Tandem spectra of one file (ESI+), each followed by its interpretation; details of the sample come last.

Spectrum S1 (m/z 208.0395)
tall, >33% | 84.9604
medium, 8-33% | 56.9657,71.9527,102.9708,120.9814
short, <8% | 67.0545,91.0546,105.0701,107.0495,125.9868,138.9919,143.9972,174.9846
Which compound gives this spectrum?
Reads as inorganic or metal-containing ion. tR 15.5 min.

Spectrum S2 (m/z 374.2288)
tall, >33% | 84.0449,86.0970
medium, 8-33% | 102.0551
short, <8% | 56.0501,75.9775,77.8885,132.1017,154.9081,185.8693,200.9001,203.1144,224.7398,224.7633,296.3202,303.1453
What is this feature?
Likely formula C17H31N3O6 ([M+H]+, ion C17H32N3O6+). tR 15.5 min.
Peaks: 56.0501: C3H6N+; 84.0449: C4H6NO+; 86.0970: C5H12N+; 102.0551: C4H8NO2+; 132.1017: C6H14NO2+
Candidates for C17H31N3O6 [M+H]+, with the chance of each: Ile-Glu-Ile, CCC(C)C(N)C(=O)NC(CCC(=O)O)C(=O)NC(C(=O)O)C(C)CC: 13%; Ile-Leu-Glu, CCC(C)C(N)C(=O)NC(CC(C)C)C(=O)NC(CCC(=O)O)C(=O)O: 11%; Leu-Glu-Ile, CCC(C)C(NC(=O)C(CCC(=O)O)NC(=O)C(N)CC(C)C)C(=O)O: 9%; Ile-Glu-Leu, CCC(C)C(N)C(=O)NC(CCC(=O)O)C(=O)NC(CC(C)C)C(=O)O: 9%; Ile-Ile-Glu, CCC(C)C(N)C(=O)NC(C(=O)NC(CCC(=O)O)C(=O)O)C(C)CC: 8%; not listed: 50%

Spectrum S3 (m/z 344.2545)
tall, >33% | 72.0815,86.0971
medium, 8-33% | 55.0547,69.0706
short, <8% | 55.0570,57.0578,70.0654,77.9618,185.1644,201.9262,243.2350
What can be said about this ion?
[M+H]+ of C17H33N3O4; a weak lead is Val-Leu-Ile, CCC(C)C(NC(=O)C(CC(C)C)NC(=O)C(N)C(C)C)C(=O)O or something close to it. tR 15.6 min.
Peaks: 55.0547: C4H7+; 69.0706: C5H9+; 72.0815: C4H10N+; 86.0971: C5H12N+

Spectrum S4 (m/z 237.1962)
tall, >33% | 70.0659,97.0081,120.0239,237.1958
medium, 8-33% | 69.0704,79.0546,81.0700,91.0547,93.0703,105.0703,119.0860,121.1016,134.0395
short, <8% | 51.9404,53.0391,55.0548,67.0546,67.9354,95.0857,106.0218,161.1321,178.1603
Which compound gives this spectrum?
Best ion formula, uncertain: C14H25N2O+. tR 15.8 min.
Peaks: 53.0391: C4H5+; 55.0548: C4H7+; 67.0546: C5H7+; 69.0704: C5H9+; 70.0659: C4H8N+; 79.0546: C6H7+; 81.0700: C6H9+; 91.0547: C7H7+; 93.0703: C7H9+; 95.0857: C7H11+; 105.0703: C8H9+; 119.0860: C9H11+; 121.1016: C9H13+; 161.1321: C12H17+; 178.1603: C12H20N+; 237.1958: C14H25N2O+ (precursor)

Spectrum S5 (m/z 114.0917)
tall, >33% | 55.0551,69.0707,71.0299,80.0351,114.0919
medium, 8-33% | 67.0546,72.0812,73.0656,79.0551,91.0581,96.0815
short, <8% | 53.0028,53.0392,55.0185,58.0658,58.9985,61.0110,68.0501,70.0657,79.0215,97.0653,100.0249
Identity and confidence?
Composition C6H12NO+; not identified further. tR 15.8 min.
Peaks: 53.0028: C3HO+; 53.0392: C4H5+; 55.0185: C3H3O+; 55.0551: C4H7+; 58.0658: C3H8N+; 67.0546: C5H7+; 68.0501: C4H6N+; 69.0707: C5H9+; 70.0657: C4H8N+; 72.0812: C4H10N+; 73.0656: C4H9O+; 79.0551: C6H7+; 96.0815: C6H10N+; 97.0653: C6H9O+; 114.0919: C6H12NO+ (precursor)

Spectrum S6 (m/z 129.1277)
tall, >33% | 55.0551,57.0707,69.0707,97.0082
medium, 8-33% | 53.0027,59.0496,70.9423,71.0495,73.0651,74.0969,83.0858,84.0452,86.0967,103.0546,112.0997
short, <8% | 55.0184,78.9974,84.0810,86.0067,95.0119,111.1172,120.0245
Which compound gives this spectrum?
Mass differences fit C2H6O to 83.0858, C4H8 to 73.0651. By mass alone: 111.1172 C8H15+, 86.0967 C5H12N+, 84.0810 C5H10N+, 83.0858 C6H11+, 74.0969 C4H12N+, 73.0651 C4H9O+, 71.0495 C4H7O+, 59.0496 C3H7O+. tR 15.8 min.

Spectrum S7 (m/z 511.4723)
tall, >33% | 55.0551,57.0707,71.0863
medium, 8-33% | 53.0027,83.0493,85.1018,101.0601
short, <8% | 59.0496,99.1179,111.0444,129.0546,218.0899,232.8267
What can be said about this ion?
Best ion formula, uncertain: C32H63O4+. Class: Fatty Acyls. tR 15.8 min.
Peaks: 53.0027: C3HO+; 55.0551: C4H7+; 57.0707: C4H9+; 59.0496: C3H7O+; 71.0863: C5H11+; 83.0493: C5H7O+; 85.1018: C6H13+; 101.0601: C5H9O2+; 111.0444: C6H7O2+; 129.0546: C6H9O3+

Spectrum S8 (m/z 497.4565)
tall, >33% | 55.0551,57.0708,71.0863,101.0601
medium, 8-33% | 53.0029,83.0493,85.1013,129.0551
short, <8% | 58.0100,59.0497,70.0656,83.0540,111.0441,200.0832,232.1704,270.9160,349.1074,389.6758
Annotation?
Best ion formula, uncertain: C31H61O4+. tR 15.8 min.
Peaks: 53.0029: C3HO+; 55.0551: C4H7+; 57.0708: C4H9+; 59.0497: C3H7O+; 71.0863: C5H11+; 83.0493: C5H7O+; 85.1013: C6H13+; 101.0601: C5H9O2+; 111.0441: C6H7O2+; 129.0551: C6H9O3+

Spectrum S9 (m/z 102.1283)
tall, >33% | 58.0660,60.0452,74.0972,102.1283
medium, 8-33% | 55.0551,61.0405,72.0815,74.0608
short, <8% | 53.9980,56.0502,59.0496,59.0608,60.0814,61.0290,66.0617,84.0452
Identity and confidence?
Mass differences fit C2H4 to 74.0972. tR 15.8 min.

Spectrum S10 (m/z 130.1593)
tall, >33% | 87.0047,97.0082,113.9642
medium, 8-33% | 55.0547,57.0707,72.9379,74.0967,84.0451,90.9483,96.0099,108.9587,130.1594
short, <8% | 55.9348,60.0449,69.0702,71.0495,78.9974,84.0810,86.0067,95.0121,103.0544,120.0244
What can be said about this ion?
Best ion formula, uncertain: C8H20N+. The call may need more than this one scan. Some main peaks are unassigned, so the spectrum may be mixed. tR 15.9 min.

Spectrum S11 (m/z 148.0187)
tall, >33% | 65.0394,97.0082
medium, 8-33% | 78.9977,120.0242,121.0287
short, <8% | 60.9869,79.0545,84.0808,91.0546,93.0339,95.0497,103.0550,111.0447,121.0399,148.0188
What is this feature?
Best ion formula, uncertain: C11H2N+. May be an in-source fragment. tR 15.9 min.

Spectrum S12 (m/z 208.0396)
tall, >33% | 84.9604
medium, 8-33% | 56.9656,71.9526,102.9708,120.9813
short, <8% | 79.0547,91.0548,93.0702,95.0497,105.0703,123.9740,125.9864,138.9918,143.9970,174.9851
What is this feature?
Reads as inorganic or metal-containing ion. tR 15.9 min.

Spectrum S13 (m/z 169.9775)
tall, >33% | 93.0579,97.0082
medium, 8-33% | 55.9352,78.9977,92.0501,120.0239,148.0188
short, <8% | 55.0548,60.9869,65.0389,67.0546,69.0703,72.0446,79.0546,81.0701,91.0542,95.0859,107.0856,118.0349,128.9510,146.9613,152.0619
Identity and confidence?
Unassigned. tR 15.9 min.

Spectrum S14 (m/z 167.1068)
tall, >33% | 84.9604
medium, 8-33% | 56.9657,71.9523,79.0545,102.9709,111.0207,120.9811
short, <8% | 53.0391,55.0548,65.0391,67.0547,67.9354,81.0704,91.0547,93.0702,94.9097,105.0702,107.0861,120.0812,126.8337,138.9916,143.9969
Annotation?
Best ion formula, uncertain: C10H15O2+. The call may need more than this one scan. Some main peaks are unassigned, so the spectrum may be mixed. tR 15.9 min.

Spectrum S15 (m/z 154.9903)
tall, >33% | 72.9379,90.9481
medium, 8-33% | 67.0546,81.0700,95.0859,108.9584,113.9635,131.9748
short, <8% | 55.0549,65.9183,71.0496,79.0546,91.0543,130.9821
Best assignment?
Likely iron adduct ion: FeC4H7N2O+. tR 15.9 min.

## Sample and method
Acquired on: Thermo-Fisher Q-Orbitrap MS/MS
Study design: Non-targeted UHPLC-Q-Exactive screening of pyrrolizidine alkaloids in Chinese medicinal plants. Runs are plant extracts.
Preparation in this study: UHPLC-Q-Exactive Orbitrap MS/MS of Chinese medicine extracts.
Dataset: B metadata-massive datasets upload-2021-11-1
